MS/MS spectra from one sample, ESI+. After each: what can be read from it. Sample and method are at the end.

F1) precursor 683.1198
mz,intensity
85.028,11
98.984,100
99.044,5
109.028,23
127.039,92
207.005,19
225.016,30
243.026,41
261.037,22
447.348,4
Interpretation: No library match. Formula candidates: C23H33NaO20P+ 0.44; C30H28NaO17+ 0.17. Low-mass fragments fit 127.039 C6H7O3+, 109.028 C6H5O2+, 99.044 C5H7O2+, 85.028 C4H5O2+. Retention time: 261 s.

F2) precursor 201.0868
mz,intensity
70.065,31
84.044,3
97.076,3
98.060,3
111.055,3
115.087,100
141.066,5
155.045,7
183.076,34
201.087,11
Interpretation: Tentatively 3-oxo-3-[(2-oxopiperidin-3-yl)amino]propanoic acid, O=C(O)CC(=O)NC1CCCNC1=O (C8H12N2O4, [M+H]+). Class: Carboxylic acids and derivatives. (p = 0.54). Retention time: 232 s.
Assigned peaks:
  70.065 C4H8N+ (C4H5NO4 lost)
  115.087 C5H11N2O+ (C3H2O3 lost)
  141.066 C6H9N2O2+ (C2H4O2 lost)
  155.045 C6H7N2O3+ (C2H6O lost)
  183.076 C8H11N2O3+ (H2O lost)
  201.087 C8H13N2O4+ precursor
Structure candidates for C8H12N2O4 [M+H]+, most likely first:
  3-oxo-3-[(2-oxopiperidin-3-yl)amino]propanoic acid, O=C(O)CC(=O)NC1CCCNC1=O, p=0.54
  other, p=0.46

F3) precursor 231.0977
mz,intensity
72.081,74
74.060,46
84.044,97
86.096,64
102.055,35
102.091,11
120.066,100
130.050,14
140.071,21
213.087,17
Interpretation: [M+H-H2O]+ of C9H16N2O6; a weak lead is Glu-Thr, CC(O)C(NC(=O)C(N)CCC(=O)O)C(=O)O or something close to it. Class: Carboxylic acids and derivatives. (p = 0.59). Retention time: 225 s.
Assigned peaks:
  72.081 C4H10N+ (C5H5NO5 lost)
  74.060 C3H8NO+ (C6H7NO4 lost)
  84.044 C4H6NO+ (C5H9NO4 lost)
  86.096 C5H12N+ (C4H3NO5 lost)
  102.055 C4H8NO2+ (C5H7NO3 lost)
  102.091 C5H12NO+ (C4H3NO4 lost)
  120.066 C4H10NO3+ (C5H5NO2 lost)
  130.050 C5H8NO3+ (C4H7NO2 lost)
  140.071 C7H10NO2+ (C2H5NO3 lost)
  213.087 C9H13N2O4+ (H2O lost)
Structure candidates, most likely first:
  CC(O)C(NC(=O)C1CCC(=O)N1)C(=O)O as [M+H]+, p=0.25
  Glu-Thr, CC(O)C(NC(=O)C(N)CCC(=O)O)C(=O)O as [M+H-H2O]+, p=0.20
  gamma-glutamylthreonine, CC(O)C(NC(=O)CCC(N)C(=O)O)C(=O)O as [M+H-H2O]+, p=0.04
  other, p=0.51

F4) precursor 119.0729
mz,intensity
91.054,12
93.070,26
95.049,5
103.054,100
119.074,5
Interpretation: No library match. No confident formula. Low-mass fragments fit 103.054 C8H7+, 91.054 C7H7+. Retention time: 231 s.

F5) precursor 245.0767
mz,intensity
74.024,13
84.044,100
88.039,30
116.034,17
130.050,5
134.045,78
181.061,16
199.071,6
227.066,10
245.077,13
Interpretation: [M+H]+ of C9H12N2O6; a weak lead is PyroGlu-Asp, O=C(O)CC(NC(=O)C1CCC(=O)N1)C(=O)O or something close to it. (p = 0.57). Retention time: 283 s.
Assigned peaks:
  74.024 C2H4NO2+ (C7H9NO4 lost)
  84.044 C4H6NO+ (C5H7NO5 lost)
  88.039 C3H6NO2+ (C6H7NO4 lost)
  116.034 C4H6NO3+ (C5H7NO3 lost)
  130.050 C5H8NO3+ (C4H5NO3 lost)
  134.045 C4H8NO4+ (C5H5NO2 lost)
  181.061 C8H9N2O3+ (CH2O2 + H2O lost)
  199.071 C8H11N2O4+ (CH2O2 lost)
  227.066 C9H11N2O5+ (H2O lost)
  245.077 C9H13N2O6+ precursor
Structure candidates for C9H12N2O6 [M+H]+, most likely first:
  PyroGlu-Asp, O=C(O)CC(NC(=O)C1CCC(=O)N1)C(=O)O, p=0.57
  other, p=0.43

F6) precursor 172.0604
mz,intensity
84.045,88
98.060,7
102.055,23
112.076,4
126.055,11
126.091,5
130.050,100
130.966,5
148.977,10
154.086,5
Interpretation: Tentatively N-acetyl-dl-glutamic acid, CC(=O)NC(CCC(=O)O)C(=O)O (C7H11NO5, [M+H-H2O]+). Class: Carboxylic acids and derivatives. (p = 0.63). Retention time: 223 s.
Assigned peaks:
  84.045 C4H6NO+ (C3H4O3 lost)
  98.060 C5H8NO+ (C2H2O3 lost)
  102.055 C4H8NO2+ (C3H2O2 lost)
  126.055 C6H8NO2+ (CH2O2 lost)
  130.050 C5H8NO3+ (C2H2O lost)
Structure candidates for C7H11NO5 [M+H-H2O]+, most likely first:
  N-acetyl-dl-glutamic acid, CC(=O)NC(CCC(=O)O)C(=O)O, p=0.63
  other, p=0.37

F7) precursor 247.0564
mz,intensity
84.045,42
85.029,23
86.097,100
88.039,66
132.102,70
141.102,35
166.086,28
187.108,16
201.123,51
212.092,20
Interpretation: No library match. Formula candidates: C9H15N2O2S2+ 0.10. Low-mass fragments fit 88.039 C3H6NO2+, 85.029 C4H5O2+, 84.045 C4H6NO+. Possible markers: 84.045 (glutamate or glutamine fragment). Retention time: 287 s.

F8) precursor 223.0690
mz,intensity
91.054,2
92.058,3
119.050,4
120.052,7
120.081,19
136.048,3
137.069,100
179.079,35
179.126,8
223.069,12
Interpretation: C8H12N2NaO4+; most likely C8H12N2O4 as [M+Na]+. No structure assigned. Class: Carboxylic acids and derivatives. Another ion of the same compound would help confirm this. (p = 0.79). Retention time: 233 s.
Assigned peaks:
  120.081 C8H10N+ (H2NNaO4 lost)
  137.069 C5H10N2NaO+ (C3H2O3 lost)
  179.079 C7H12N2NaO2+ (CO2 lost)
  223.069 C8H12N2NaO4+ precursor

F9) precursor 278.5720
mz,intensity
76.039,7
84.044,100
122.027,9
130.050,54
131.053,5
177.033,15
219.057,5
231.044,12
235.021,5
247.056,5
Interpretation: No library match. No confident formula. Low-mass fragments fit 76.039 C2H6NO2+. Retention time: 309 s.

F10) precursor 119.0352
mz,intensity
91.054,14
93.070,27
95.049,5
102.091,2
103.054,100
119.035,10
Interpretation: The ion is C5H3N4+. Another ion of the same compound would help confirm this. Much of the strong signal is not assigned to this ion. Retention time: 216 s.

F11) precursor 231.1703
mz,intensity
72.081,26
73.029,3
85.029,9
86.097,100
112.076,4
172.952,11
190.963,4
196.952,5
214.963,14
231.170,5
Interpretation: [M+H]+ of C11H22N2O3; a weak lead is H-Ile-Val-OH, CCC(C)C(N)C(=O)NC(C(=O)O)C(C)C or something close to it. Class: Carboxylic acids and derivatives. (p = 0.54). Retention time: 264 s.
Assigned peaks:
  72.081 C4H10N+ (C7H13NO3 lost)
  85.029 C4H5O2+ (C7H18N2O lost)
  86.097 C5H12N+ (C6H11NO3 lost)
  112.076 C6H10NO+ (C5H13NO2 lost)
  231.170 C11H23N2O3+ precursor
Structure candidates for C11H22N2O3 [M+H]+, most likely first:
  H-Ile-Val-OH, CCC(C)C(N)C(=O)NC(C(=O)O)C(C)C, p=0.25
  Leucylvaline, CC(C)CC(N)C(=O)NC(C(=O)O)C(C)C, p=0.06
  other, p=0.69

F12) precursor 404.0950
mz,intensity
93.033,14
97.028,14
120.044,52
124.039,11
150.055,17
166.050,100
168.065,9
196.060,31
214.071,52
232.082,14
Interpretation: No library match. Formula candidates: C12H23NO12P+ 0.58; C17H19NNaO9+ 0.34. Assuming C12H23NO12P+: assigned ions: 232.082 C9H14NO6+, 214.071 C9H12NO5+, 196.060 C9H10NO4+, 168.065 C8H10NO3+, 166.050 C8H8NO3+, 150.055 C8H8NO2+, 124.039 C6H6NO2+, 120.044 C7H6NO+, 97.028 C5H5O2+, 93.033 C6H5O+. Retention time: 240 s.

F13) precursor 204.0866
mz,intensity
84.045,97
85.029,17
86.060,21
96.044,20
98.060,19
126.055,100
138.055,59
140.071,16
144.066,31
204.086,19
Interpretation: [M+H-H2O]+ of C8H15NO6; probably N-acetylglucosamine, CC(=O)NC1C(O)OC(CO)C(O)C1O or a near isomer. Class: Organooxygen compounds. (p = 0.75). Retention time: 232 s.
Assigned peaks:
  84.045 C4H6NO+ (C4H8O4 lost)
  85.029 C4H5O2+ (C4H9NO3 lost)
  86.060 C4H8NO+ (C4H6O4 lost)
  96.044 C5H6NO+ (C3H8O4 lost)
  98.060 C5H8NO+ (C3H6O4 lost)
  126.055 C6H8NO2+ (C2H6O3 lost)
  138.055 C7H8NO2+ (CH6O3 lost)
  140.071 C7H10NO2+ (CH2O2 + H2O lost)
  144.066 C6H10NO3+ (C2H4O2 lost)
  204.086 C8H14NO5+ precursor
Structure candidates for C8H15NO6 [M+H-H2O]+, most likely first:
  N-acetylglucosamine, CC(=O)NC1C(O)OC(CO)C(O)C1O, p=0.44
  N-Acetyl-D-Mannosamine, CC(=O)NC(C=O)C(O)C(O)C(O)CO, p=0.05
  other, p=0.51

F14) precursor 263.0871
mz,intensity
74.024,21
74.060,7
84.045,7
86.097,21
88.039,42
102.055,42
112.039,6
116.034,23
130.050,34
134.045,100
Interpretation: Tentatively Glutamylaspartate, NC(CCC(=O)NC(CC(=O)O)C(=O)O)C(=O)O (C9H14N2O7, [M+H]+). Class: Carboxylic acids and derivatives. (p = 0.61). Retention time: 227 s.
Assigned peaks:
  74.024 C2H4NO2+ (C7H11NO5 lost)
  74.060 C3H8NO+ (C6H7NO6 lost)
  84.045 C4H6NO+ (C5H9NO6 lost)
  86.097 C5H12N+ (C4H3NO7 lost)
  88.039 C3H6NO2+ (C6H9NO5 lost)
  102.055 C4H8NO2+ (C5H7NO5 lost)
  112.039 C5H6NO2+ (C4H9NO5 lost)
  116.034 C4H6NO3+ (C5H9NO4 lost)
  130.050 C5H8NO3+ (C4H7NO4 lost)
  134.045 C4H8NO4+ (C5H7NO3 lost)
Structure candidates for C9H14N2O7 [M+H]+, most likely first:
  Glutamylaspartate, NC(CCC(=O)NC(CC(=O)O)C(=O)O)C(=O)O, p=0.61
  other, p=0.39

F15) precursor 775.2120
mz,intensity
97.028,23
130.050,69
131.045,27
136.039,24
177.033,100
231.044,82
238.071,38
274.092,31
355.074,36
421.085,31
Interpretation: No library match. No confident formula. Low-mass fragments fit 130.050 C5H8NO3+, 97.028 C5H5O2+. Retention time: 298 s.

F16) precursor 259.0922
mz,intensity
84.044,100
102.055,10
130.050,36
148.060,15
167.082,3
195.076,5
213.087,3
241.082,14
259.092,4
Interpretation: [M+H-H2O]+ of C10H16N2O7; a weak lead is Glu-glu, NC(CCC(=O)O)C(=O)NC(CCC(=O)O)C(=O)O or something close to it. Class: Carboxylic acids and derivatives. (p = 0.52). Retention time: 275 s.
Assigned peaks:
  84.044 C4H6NO+ (C6H9NO5 lost)
  102.055 C4H8NO2+ (C6H7NO4 lost)
  130.050 C5H8NO3+ (C5H7NO3 lost)
  148.060 C5H10NO4+ (C5H5NO2 lost)
  195.076 C9H11N2O3+ (CH2O2 + H2O lost)
  241.082 C10H13N2O5+ (H2O lost)
  259.092 C10H15N2O6+ precursor
Structure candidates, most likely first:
  Glu-glu, NC(CCC(=O)O)C(=O)NC(CCC(=O)O)C(=O)O as [M+H-H2O]+, p=0.36
  PyroGlu-Glu, O=C(O)CCC(NC(=O)C1CCC(=O)N1)C(=O)O as [M+H]+, p=0.17
  .gamma.-Glutamyl-L-glutamic Acid, NC(CCC(=O)NC(CCC(=O)O)C(=O)O)C(=O)O as [M+H-H2O]+, p=0.08
  other, p=0.39

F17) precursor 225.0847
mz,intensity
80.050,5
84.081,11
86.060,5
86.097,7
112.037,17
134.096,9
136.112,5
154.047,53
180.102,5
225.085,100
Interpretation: C8H14N2NaO4+; most likely C8H14N2O4 as [M+Na]+. No structure assigned. (p = 0.90). Retention time: 228 s.
Assigned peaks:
  80.050 C5H6N+ (C3H8NNaO4 lost)
  84.081 C5H10N+ (C3H4NNaO4 lost)
  86.060 C4H8NO+ (C4H6NNaO3 lost)
  86.097 C5H12N+ (C3H2NNaO4 lost)
  112.037 C3H7NNaO2+ (C5H7NO2 lost)
  154.047 C5H9NNaO3+ (C3H5NO lost)
  225.085 C8H14N2NaO4+ precursor
Structure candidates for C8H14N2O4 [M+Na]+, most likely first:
  Hydroxyprolyl-Alanine, CC(NC(=O)C1CC(O)CN1)C(=O)O, p=0.41
  2-[[(2S)-2-acetamidopropanoyl]amino]propanoic acid, CC(=O)NC(C)C(=O)NC(C)C(=O)O, p=0.04
  other, p=0.55

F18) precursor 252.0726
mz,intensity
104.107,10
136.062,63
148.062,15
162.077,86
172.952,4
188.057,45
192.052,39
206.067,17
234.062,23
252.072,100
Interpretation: Tentatively 2-(9H-purin-6-ylamino)butanedioic acid, O=C(O)CC(Nc1ncnc2[nH]cnc12)C(=O)O (C9H9N5O4, [M+H]+). Class: Carboxylic acids and derivatives. (p = 0.60). Retention time: 277 s.
Assigned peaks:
  136.062 C5H6N5+ (C4H4O4 lost)
  148.062 C6H6N5+ (C3H4O4 lost)
  162.077 C7H8N5+ (C2H2O4 lost)
  188.057 C8H6N5O+ (CH2O2 + H2O lost)
  192.052 C7H6N5O2+ (C2H4O2 lost)
  206.067 C8H8N5O2+ (CH2O2 lost)
  234.062 C9H8N5O3+ (H2O lost)
  252.072 C9H10N5O4+ precursor
Structure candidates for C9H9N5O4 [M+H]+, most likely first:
  2-(9H-purin-6-ylamino)butanedioic acid, O=C(O)CC(Nc1ncnc2[nH]cnc12)C(=O)O, p=0.60
  other, p=0.40

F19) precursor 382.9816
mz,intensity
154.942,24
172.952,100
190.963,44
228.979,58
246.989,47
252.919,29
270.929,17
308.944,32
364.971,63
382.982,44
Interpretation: Reads as inorganic or metal-containing ion. (p = 0.80). Retention time: 292 s.

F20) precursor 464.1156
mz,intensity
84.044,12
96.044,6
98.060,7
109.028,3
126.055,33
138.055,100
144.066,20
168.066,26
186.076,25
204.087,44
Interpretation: [M+H]+ of C14H26NO14P; a weak lead is CC(=O)NC1C(O)OC(CO)C(OC2OC(CO)C(O)C(O)C2O)C1OP(=O)(O)O or something close to it. Class: Organooxygen compounds. (p = 0.52). Retention time: 244 s.
Assigned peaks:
  84.044 C4H6NO+
  96.044 C5H6NO+
  98.060 C5H8NO+
  126.055 C6H8NO2+
  138.055 C7H8NO2+
  144.066 C6H10NO3+
  168.066 C8H10NO3+
  186.076 C8H12NO4+
  204.087 C8H14NO5+

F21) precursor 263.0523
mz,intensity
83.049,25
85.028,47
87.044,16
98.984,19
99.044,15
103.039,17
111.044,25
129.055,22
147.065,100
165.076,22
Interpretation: The ion is C6H16O9P+. (p = 0.99). Retention time: 269 s.
Assigned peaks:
  83.049 C5H7O+ (CH9O8P lost)
  85.028 C4H5O2+ (C2H11O7P lost)
  87.044 C4H7O2+ (C2H9O7P lost)
  98.984 H4O4P+ (C6H12O5 lost)
  99.044 C5H7O2+ (CH9O7P lost)
  103.039 C4H7O3+ (C2H9O6P lost)
  111.044 C6H7O2+ (H9O7P lost)
  129.055 C6H9O3+ (H7O6P lost)
  165.076 C6H13O5+ (H3PO4 lost)

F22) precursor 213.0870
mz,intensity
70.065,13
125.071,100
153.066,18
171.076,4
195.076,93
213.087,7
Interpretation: [M+H]+ of C9H12N2O4; a weak lead is O=C(O)CC1NC(=O)C2CCCN2C1=O or something close to it. Class: Carboxylic acids and derivatives. (p = 0.57). Retention time: 255 s.
Assigned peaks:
  70.065 C4H8N+ (C5H5NO4 lost)
  125.071 C6H9N2O+ (C3H4O3 lost)
  153.066 C7H9N2O2+ (C2H4O2 lost)
  171.076 C7H11N2O3+ (C2H2O lost)
  195.076 C9H11N2O3+ (H2O lost)
  213.087 C9H13N2O4+ precursor
Structure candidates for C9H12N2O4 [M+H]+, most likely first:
  O=C(O)CC1NC(=O)C2CCCN2C1=O, p=0.57
  other, p=0.43

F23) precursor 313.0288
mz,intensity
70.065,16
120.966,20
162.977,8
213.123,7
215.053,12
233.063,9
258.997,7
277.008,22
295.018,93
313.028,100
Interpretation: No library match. No confident formula. Precursor loses H2O to 295.018, 2 H2O to 277.008, H3PO4 to 215.053. Low-mass fragments fit 70.065 C4H8N+. Possible markers: 70.065 (proline immonium). Retention time: 272 s.

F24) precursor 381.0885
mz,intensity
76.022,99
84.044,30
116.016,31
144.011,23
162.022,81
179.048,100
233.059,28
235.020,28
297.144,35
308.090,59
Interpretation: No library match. No confident formula. Low-mass fragments fit 84.044 C4H6NO+. Possible markers: 84.044 (glutamate or glutamine fragment). Retention time: 236 s.

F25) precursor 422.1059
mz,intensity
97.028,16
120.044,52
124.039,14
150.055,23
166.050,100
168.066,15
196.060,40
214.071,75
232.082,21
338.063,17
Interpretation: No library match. Formula candidates: C12H25NO13P+ 0.84. Assuming C12H25NO13P+: assigned ions: 338.063 C11H17NO9P+, 232.082 C9H14NO6+, 214.071 C9H12NO5+, 196.060 C9H10NO4+, 168.066 C8H10NO3+, 166.050 C8H8NO3+, 150.055 C8H8NO2+, 124.039 C6H6NO2+, 120.044 C7H6NO+, 97.028 C5H5O2+. Retention time: 238 s.

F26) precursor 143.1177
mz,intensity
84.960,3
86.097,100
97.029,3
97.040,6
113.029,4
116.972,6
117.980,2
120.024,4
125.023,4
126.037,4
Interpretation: The ion is C7H15N2O+. A better scan would help confirm this. (p = 0.96). Retention time: 217 s.
Assigned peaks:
  86.097 C5H12N+ (C2H3NO lost)

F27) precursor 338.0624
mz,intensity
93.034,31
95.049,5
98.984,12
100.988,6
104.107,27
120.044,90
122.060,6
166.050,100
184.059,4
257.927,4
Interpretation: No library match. Formula candidates: C11H17NO9P+ 0.19. Low-mass fragments fit 122.060 C7H8NO+, 104.107 C5H14NO+, 95.049 C6H7O+, 93.034 C6H5O+. Possible markers: 104.107 (choline). Retention time: 249 s.

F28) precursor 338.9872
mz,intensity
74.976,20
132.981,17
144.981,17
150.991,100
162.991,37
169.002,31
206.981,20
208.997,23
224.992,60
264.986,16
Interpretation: Reads as metal adduct ion. (p = 0.92). Retention time: 307 s.

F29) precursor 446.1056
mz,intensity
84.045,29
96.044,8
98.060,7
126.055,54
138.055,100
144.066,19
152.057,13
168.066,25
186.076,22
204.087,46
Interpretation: Ion formula probably C14H25NO13P+. (p = 0.58). Retention time: 280 s.
Assigned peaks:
  84.045 C4H6NO+
  96.044 C5H6NO+
  98.060 C5H8NO+
  126.055 C6H8NO2+
  138.055 C7H8NO2+
  144.066 C6H10NO3+
  168.066 C8H10NO3+
  186.076 C8H12NO4+
  204.087 C8H14NO5+

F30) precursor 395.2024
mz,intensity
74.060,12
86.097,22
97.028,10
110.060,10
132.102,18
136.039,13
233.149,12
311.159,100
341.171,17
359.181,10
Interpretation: C16H31N2O9+; most likely C16H30N2O9 as [M+H]+. No structure assigned. Class: Carboxylic acids and derivatives. (p = 0.86). Retention time: 273 s.
Assigned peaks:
  74.060 C3H8NO+
  86.097 C5H12N+
  97.028 C5H5O2+
  110.060 C6H8NO+
  132.102 C6H14NO2+
  136.039 C7H6NO2+
  233.149 C10H21N2O4+ (C6H10O5 lost)
  311.159 C15H23N2O5+ (CH8O4 lost)
  341.171 C16H25N2O6+ (3 H2O lost)
  359.181 C16H27N2O7+ (2 H2O lost)

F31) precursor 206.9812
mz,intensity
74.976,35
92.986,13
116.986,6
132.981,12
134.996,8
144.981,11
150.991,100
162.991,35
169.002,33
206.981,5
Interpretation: Likely calcium adduct ion: CaC4H7O7+. (p = 0.95). Retention time: 310 s.

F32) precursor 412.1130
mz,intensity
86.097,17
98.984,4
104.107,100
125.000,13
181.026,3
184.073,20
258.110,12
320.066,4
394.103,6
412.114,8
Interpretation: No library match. Formula candidates: C16H24NNaO8P+ 0.59; C11H28NO11P2+ 0.30; C17H24ClNNaO7+ 0.10. The first would be C16H24NO8P as [M+Na]+. Assuming C16H24NNaO8P+: fragment formulas: 394.103 C16H22NNaO7P+, 104.107 C5H14NO+, 86.097 C5H12N+. Retention time: 262 s.

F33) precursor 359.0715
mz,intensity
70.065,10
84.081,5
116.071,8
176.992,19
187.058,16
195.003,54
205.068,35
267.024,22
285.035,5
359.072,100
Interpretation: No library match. No confident formula. Low-mass fragments fit 116.071 C5H10NO2+, 84.081 C5H10N+, 70.065 C4H8N+. Possible markers: 70.065 (proline immonium). Retention time: 272 s.

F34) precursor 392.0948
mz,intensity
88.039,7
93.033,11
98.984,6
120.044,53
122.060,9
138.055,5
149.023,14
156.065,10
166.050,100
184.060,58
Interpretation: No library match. Formula candidates: C16H19NNaO9+ 0.42. Low-mass fragments fit 156.065 C7H10NO3+, 138.055 C7H8NO2+, 122.060 C7H8NO+, 93.033 C6H5O+, 88.039 C3H6NO2+. Retention time: 246 s.

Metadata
Source: Penicillium
Mass spectrometer: Q Exactive
Extract: methanol-water (1:1)
Material: fungal Mycelia
Method: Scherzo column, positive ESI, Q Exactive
Time: 1 month
Data set: Tomato Endophyte Positive Mode
MassIVE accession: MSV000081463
